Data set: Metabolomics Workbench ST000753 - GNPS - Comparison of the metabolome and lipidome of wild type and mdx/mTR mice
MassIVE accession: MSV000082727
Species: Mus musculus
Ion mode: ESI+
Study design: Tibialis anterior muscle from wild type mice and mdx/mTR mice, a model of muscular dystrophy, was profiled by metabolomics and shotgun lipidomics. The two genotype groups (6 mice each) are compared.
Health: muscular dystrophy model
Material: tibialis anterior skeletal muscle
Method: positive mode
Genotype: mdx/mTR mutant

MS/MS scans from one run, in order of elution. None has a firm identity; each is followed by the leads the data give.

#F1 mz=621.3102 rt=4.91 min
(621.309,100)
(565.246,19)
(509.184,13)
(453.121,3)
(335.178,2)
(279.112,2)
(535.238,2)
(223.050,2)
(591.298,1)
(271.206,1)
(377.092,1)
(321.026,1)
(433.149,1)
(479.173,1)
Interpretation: Tentative composition C33H51O7P2+.
Chance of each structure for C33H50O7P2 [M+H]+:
  CC(C)(C)c1ccc(OP2OCC3(CO2)COP(=O)(Oc2ccc(C(C)(C)C)cc2C(C)(C)C)OC3)c(C(C)(C)C)c1, p=39%
  other, p=61%
Annotated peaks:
  223.050 C4H17O6P2+
  271.206 C19H27O+
  321.026 C11H15O7P2+
  377.092 C15H23O7P2+
  453.121 C21H27O7P2+ loss of C12H24
  509.184 C25H35O7P2+ loss of C8H16
  535.238 C28H41O6P2+ loss of C5H10O
  565.246 C29H43O7P2+ loss of C4H8
  591.298 C32H49O6P2+ loss of CH2O
  621.309 precursor

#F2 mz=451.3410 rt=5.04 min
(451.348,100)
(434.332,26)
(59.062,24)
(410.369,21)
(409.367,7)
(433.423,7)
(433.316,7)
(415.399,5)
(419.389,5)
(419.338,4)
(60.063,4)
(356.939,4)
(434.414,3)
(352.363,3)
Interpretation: Unknown.

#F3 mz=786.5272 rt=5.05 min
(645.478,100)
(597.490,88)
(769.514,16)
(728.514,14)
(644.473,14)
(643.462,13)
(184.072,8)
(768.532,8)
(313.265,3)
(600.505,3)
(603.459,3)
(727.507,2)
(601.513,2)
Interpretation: The ion is C42H77NO10P+.

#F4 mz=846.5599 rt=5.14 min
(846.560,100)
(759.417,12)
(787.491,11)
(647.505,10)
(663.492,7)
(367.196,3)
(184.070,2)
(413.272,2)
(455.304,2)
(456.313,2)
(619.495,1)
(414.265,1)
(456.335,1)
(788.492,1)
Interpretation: Tentative composition C46H82NNaO9P+.
Annotated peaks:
  787.491 C43H73NaO9P+ loss of C3H9N
  846.560 precursor

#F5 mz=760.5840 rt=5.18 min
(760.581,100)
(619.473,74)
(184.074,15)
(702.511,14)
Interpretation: Ion C42H83NO8P+, likely [M+H]+ of C42H82NO8P; structure open. Class: Glycerophospholipids.
Annotated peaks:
  184.074 C5H15NO4P+
  619.473 C34H68O7P+ loss of C8H15NO
  702.511 C38H73NO8P+ loss of C4H10
  760.581 precursor

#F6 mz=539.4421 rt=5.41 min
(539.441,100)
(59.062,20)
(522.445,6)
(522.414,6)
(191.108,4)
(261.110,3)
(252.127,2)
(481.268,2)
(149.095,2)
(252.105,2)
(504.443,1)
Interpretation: The ion is C31H59N2O5+. Another ion of the same compound would help confirm this.

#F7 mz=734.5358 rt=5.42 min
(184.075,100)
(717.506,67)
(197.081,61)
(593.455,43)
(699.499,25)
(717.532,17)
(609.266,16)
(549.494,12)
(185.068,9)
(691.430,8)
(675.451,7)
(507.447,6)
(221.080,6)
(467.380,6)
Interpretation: Mass differences fit NH3 to 717.506, H2O + NH3 to 699.499.

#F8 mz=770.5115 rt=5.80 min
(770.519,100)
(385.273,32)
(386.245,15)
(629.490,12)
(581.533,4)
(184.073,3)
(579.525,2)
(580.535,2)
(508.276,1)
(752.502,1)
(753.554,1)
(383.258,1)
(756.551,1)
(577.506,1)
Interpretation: Mass differences fit C2H8NO4P to 629.490. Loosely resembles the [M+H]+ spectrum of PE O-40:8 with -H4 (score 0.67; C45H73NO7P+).

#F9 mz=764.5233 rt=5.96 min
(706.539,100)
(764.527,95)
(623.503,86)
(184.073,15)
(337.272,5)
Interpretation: The ion is C43H75NO8P+.
Annotated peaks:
  184.073 C5H15NO4P+
  337.272 C21H37O3+
  623.503 C41H67O4+ loss of C2H8NO4P
  764.527 precursor

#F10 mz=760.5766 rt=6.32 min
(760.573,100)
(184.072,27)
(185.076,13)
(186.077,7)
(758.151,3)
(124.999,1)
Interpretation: Probably PC 34:2, C42H80NO8P, as [M+H]+. What was isolated is the M+2 isotope of that ion.

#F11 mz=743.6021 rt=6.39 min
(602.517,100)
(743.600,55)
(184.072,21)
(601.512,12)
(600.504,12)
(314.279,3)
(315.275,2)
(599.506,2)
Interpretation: Probably SM 37:2;O2, C42H83N2O6P, as [M+H]+. This scan alone may not settle the call.
Annotated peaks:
  184.072 C5H15NO4P+
  743.600 precursor

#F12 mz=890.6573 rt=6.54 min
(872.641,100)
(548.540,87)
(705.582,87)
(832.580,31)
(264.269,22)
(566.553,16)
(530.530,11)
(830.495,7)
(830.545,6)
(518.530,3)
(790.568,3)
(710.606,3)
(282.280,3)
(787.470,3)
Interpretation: Tentatively the lipid Hex2Cer 36:1;O2 (C48H91NO13, [M+H]+).
Annotated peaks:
  264.269 C18H34N+
  530.530 C36H68NO+
  548.540 C36H70NO2+
  566.553 C36H72NO3+
  705.582 C40H81O9+ loss of C8H11NO4
  832.580 C44H82NO13+ loss of C4H10
  872.641 C48H90NO12+ loss of H2O

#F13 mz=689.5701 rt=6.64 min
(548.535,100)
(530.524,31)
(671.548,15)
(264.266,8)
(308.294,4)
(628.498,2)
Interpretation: Likely inorganic or metal-containing ion.

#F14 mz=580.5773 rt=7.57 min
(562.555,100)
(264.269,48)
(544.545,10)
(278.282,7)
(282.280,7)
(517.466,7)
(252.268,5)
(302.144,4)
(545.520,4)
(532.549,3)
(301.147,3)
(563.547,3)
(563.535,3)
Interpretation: Likely inorganic or metal-containing ion.

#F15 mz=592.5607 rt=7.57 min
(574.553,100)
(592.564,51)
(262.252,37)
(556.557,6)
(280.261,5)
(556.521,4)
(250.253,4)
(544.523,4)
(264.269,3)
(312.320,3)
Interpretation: Tentatively the lipid Cer 38:2;O2 (C38H73NO3, [M+H]+).
Annotated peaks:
  250.253 C17H32N+
  262.252 C18H32N+
  574.553 C38H72NO2+ loss of H2O
  592.564 precursor
